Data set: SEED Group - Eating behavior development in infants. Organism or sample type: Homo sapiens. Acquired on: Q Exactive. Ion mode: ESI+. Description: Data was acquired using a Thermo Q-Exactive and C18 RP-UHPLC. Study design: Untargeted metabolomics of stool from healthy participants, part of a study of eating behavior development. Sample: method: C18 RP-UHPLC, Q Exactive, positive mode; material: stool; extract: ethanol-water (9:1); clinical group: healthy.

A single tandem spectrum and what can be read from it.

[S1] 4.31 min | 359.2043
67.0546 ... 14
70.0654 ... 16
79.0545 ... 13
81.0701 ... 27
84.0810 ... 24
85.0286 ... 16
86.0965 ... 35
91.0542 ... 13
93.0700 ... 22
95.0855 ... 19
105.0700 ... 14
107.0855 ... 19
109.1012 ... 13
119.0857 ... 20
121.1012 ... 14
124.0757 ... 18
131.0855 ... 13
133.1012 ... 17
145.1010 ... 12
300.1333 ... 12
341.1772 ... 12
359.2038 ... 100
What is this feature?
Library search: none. Formula: undetermined. Low-mass fragments fit 119.0857 C9H11+, 93.0700 C7H9+, 86.0965 C5H12N+, 84.0810 C5H10N+, 81.0701 C6H9+. Possible markers: 86.0965 (leucine or isoleucine immonium), 84.0810 (lysine or pipecolate immonium).
